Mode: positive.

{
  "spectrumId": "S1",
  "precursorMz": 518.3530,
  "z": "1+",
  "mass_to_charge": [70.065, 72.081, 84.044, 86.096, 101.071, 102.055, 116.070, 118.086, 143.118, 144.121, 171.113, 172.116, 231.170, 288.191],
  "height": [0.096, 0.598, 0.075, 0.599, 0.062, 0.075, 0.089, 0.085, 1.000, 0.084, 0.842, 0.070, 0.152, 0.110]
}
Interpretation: Small ions: 143.118 C7H15N2O+, 118.086 C5H12NO2+, 116.070 C5H10NO2+, 102.055 C4H8NO2+, 101.071 C4H9N2O+, 86.096 C5H12N+, 84.044 C4H6NO+, 72.081 C4H10N+, 70.065 C4H8N+. Retention time: 0.9 min.

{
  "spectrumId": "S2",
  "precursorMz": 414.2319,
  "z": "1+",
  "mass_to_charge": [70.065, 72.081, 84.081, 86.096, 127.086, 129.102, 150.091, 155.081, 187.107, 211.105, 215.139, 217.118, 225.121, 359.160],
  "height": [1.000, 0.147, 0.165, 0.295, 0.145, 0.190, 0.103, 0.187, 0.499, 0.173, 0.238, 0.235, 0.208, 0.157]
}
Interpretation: C18H32N5O6+; most likely C18H31N5O6 as [M+H]+. No structure assigned. Retention time: 0.7 min.
Assigned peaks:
- 70.065 = C4H8N+
- 72.081 = C4H10N+
- 84.081 = C5H10N+
- 86.096 = C5H12N+
- 127.086 = C6H11N2O+
- 150.091 = C9H12NO+
- 155.081 = C7H11N2O2+
- 187.107 = C8H15N2O3+
- 215.139 = C10H19N2O3+
- 217.118 = C9H17N2O4+

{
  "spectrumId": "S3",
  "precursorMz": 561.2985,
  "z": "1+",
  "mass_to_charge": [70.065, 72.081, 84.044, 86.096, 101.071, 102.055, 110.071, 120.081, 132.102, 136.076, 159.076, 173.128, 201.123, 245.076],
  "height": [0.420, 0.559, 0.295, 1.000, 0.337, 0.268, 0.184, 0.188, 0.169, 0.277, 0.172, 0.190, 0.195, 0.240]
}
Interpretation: Small ions: 159.076 C6H11N2O3+, 110.071 C5H8N3+, 102.055 C4H8NO2+, 101.071 C4H9N2O+, 86.096 C5H12N+, 84.044 C4H6NO+, 72.081 C4H10N+, 70.065 C4H8N+. Candidate ion formulas, none certain: C30H45N2O6S+ 0.10. Retention time: 1.5 min.

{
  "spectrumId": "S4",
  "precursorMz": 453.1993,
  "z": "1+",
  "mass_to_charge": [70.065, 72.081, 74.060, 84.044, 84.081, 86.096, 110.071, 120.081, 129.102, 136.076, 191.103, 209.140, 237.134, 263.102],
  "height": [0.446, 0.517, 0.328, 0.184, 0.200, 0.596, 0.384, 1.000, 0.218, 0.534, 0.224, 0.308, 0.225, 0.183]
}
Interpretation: Small ions: 86.096 C5H12N+, 84.081 C5H10N+, 84.044 C4H6NO+, 74.060 C3H8NO+, 72.081 C4H10N+, 70.065 C4H8N+. Retention time: 1.0 min.

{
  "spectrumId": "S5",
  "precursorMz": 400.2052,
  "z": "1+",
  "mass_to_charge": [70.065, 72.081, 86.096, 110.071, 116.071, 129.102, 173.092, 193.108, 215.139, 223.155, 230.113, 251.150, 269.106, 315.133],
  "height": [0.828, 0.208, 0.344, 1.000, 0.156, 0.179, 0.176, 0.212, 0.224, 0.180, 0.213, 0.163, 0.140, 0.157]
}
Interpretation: Best ion formula, uncertain: C16H31N3NaO7+. This ion alone may not settle the call. Retention time: 0.9 min.
Assigned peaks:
- 70.065 = C4H8N+
- 72.081 = C4H10N+
- 86.096 = C5H12N+
- 110.071 = C5H8N3+
- 116.071 = C5H10NO2+
- 173.092 = C7H13N2O3+
- 215.139 = C10H19N2O3+
- 230.113 = C9H16N3O4+
- 251.150 = C11H23O6+

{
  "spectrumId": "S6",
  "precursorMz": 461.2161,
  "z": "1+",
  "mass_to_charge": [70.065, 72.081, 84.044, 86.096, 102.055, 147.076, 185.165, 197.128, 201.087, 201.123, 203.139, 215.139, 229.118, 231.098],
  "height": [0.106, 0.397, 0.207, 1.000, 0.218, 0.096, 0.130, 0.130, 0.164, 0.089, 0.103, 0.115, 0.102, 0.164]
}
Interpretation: Small ions: 147.076 C5H11N2O3+, 102.055 C4H8NO2+, 86.096 C5H12N+, 84.044 C4H6NO+, 72.081 C4H10N+, 70.065 C4H8N+. Candidate ion formulas, none certain: C19H34N4O7P+ 0.10. Retention time: 1.0 min.

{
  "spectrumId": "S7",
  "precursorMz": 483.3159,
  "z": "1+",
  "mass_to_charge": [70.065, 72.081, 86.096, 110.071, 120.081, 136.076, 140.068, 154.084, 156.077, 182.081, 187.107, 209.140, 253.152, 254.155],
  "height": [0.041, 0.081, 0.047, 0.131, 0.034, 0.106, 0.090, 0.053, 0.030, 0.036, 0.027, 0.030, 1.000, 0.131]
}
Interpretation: Best ion formula, uncertain: C22H44N4NaO6+. Likely class: Carboxylic acids and derivatives. Retention time: 0.7 min.
Assigned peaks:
- 70.065 = C4H8N+
- 72.081 = C4H10N+
- 86.096 = C5H12N+
- 110.071 = C5H8N3+
- 140.068 = C5H11NNaO2+
- 154.084 = C6H13NNaO2+
- 253.152 = C11H22N2NaO3+

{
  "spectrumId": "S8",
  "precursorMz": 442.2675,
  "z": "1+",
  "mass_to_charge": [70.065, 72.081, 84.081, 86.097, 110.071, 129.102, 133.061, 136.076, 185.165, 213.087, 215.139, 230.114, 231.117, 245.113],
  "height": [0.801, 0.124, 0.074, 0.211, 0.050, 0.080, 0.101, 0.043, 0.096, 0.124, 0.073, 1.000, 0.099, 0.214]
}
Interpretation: Best ion formula, uncertain: C20H36N5O6+. A better scan would help confirm this. Retention time: 0.8 min.
Assigned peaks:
- 70.065 = C4H8N+
- 72.081 = C4H10N+
- 84.081 = C5H10N+
- 86.097 = C5H12N+
- 110.071 = C5H8N3+
- 133.061 = C4H9N2O3+
- 185.165 = C10H21N2O+
- 213.087 = C9H13N2O4+
- 215.139 = C10H19N2O3+
- 230.114 = C9H16N3O4+
- 245.113 = C10H17N2O5+

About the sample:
Organism: Mus musculus
Instrument: Q Exactive
Sample metadata: strain: C57BL/6N; material: feces; method: C18 UHPLC, Q Exactive, positive mode
Data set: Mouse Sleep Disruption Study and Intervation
